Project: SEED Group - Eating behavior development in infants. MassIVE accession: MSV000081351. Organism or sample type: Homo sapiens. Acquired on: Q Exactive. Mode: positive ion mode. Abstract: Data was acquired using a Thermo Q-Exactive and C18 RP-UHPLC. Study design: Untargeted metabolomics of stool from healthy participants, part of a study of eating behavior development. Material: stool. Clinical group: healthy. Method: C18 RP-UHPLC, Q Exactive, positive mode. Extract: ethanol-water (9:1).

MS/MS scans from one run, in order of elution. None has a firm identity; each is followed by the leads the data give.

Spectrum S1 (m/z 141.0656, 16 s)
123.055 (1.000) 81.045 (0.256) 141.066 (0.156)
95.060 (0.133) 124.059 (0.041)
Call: [M+H]+ of C6H8N2O2; best candidate, uncertain: imidazole propionate, O=C(O)CCc1c[nH]cn1. (p = 0.53).
Fragment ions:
- 81.045 = C4H5N2+ (C2H4O2 lost)
- 95.060 = C5H7N2+ (CH2O2 lost)
- 123.055 = C6H7N2O+ (H2O lost)
- 141.066 = C6H9N2O2+ precursor
Structure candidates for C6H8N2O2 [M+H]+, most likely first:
- 0.53 imidazole propionate, O=C(O)CCc1c[nH]cn1
- 0.05 2-(1,2-dihydropyrazin-2-yl)acetic acid, O=C(O)CC1C=NC=CN1
- 0.42 something else

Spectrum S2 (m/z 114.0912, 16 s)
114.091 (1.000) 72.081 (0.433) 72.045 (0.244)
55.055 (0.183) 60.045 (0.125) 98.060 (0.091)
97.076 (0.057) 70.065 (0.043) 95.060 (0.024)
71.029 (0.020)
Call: Likely formula C6H11NO ([M+H]+, ion C6H12NO+). (p = 0.83).
Fragment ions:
- 55.055 = C4H7+ (C2H5NO lost)
- 60.045 = C2H6NO+ (C4H6 lost)
- 70.065 = C4H8N+ (C2H4O lost)
- 72.045 = C3H6NO+ (C3H6 lost)
- 72.081 = C4H10N+ (C2H2O lost)
- 98.060 = C5H8NO+ (CH4 lost)
- 114.091 = C6H12NO+ precursor
Structure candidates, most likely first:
- 0.06 N-acetylpyrrolidine, CC(=O)N1CCCC1 as [M+H]+
- 0.04 N-(4-hydroxybutyl)acetamide, CC(=O)NCCCCO as [M+H-H2O]+
- 0.90 something else

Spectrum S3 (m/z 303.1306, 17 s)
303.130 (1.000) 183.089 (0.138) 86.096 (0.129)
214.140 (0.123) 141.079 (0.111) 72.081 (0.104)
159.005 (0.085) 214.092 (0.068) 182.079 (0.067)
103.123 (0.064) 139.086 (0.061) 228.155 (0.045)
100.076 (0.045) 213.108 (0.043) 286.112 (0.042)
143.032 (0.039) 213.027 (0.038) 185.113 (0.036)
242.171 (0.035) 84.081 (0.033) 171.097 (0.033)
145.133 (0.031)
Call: Losses from the precursor: C6H10O5 to 141.079. Fragments with one fitting formula: 145.133 C7H17N2O+, 139.086 C7H11N2O+, 103.123 C5H15N2+, 100.076 C5H10NO+, 86.096 C5H12N+, 84.081 C5H10N+, 72.081 C4H10N+.

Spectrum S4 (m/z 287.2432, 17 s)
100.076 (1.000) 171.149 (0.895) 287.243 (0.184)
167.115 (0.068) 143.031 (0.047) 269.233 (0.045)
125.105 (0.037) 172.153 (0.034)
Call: [M+H]+ of C14H30N4O2, probably N1,N12-Diacetylspermine, CC(=O)NCCCNCCCCNCCCNC(C)=O. Class: Carboximidic acids and derivatives. (p = 0.73).
Fragment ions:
- 100.076 = C5H10NO+ (*CCCNC(C)=O)
- 171.149 = C9H19N2O+ (*CCCCNCCCNC(C)=O)
- 269.233 = C14H29N4O+ (H2O lost)
- 287.243 = C14H31N4O2+ precursor
Structure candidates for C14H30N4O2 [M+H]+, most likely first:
- 0.73 N1,N12-Diacetylspermine, CC(=O)NCCCNCCCCNCCCNC(C)=O
- 0.27 something else

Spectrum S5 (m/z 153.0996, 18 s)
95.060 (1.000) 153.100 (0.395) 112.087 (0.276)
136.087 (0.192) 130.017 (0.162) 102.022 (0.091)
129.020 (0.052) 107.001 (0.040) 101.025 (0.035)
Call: Ion formula C6H14N2NaO+; adduct and structure open. Another ion of the same compound would help confirm this.

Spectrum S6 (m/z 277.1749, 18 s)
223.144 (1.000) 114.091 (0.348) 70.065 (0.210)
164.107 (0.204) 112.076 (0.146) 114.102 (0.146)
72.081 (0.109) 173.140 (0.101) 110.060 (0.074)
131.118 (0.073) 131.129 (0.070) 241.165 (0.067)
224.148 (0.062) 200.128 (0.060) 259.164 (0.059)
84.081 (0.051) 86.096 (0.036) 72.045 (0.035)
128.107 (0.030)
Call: Best ion formula, uncertain: C12H25N2O5+. (p = 0.51).
Fragment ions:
- 70.065 = C4H8N+
- 72.081 = C4H10N+
- 84.081 = C5H10N+
- 110.060 = C6H8NO+
- 112.076 = C6H10NO+
- 114.091 = C6H12NO+
- 131.118 = C6H15N2O+
- 164.107 = C10H14NO+
- 200.128 = C10H18NO3+ (C2H7NO2 lost)
- 223.144 = C12H19N2O2+ (3 H2O lost)

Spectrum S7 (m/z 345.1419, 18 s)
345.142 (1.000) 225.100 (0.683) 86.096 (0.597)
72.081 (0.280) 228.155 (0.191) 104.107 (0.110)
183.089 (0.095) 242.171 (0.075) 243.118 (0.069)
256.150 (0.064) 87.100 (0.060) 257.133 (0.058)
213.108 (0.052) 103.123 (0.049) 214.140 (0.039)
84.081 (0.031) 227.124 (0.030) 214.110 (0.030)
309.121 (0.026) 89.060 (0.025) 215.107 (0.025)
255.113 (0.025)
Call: Losses from the precursor: C6H10O5 to 183.089. Fragments with one fitting formula: 104.107 C5H14NO+, 103.123 C5H15N2+, 86.096 C5H12N+, 72.081 C4H10N+.

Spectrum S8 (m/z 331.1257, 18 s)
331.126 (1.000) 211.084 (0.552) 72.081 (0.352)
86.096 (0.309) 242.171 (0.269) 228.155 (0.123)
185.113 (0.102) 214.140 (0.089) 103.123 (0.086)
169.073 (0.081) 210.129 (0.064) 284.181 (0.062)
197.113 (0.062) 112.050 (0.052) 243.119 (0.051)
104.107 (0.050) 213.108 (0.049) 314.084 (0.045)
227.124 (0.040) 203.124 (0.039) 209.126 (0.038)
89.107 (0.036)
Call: Likely formula C15H20N2O5 ([M+Na]+, ion C15H20N2NaO5+). This scan alone may not settle the call. (p = 0.71).
Fragment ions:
- 72.081 = C4H10N+
- 86.096 = C5H12N+
- 89.107 = C4H13N2+
- 103.123 = C5H15N2+
- 104.107 = C5H14NO+
- 169.073 = C9H10N2Na+
- 211.084 = C11H12N2NaO+
- 331.126 = C15H20N2NaO5+ precursor
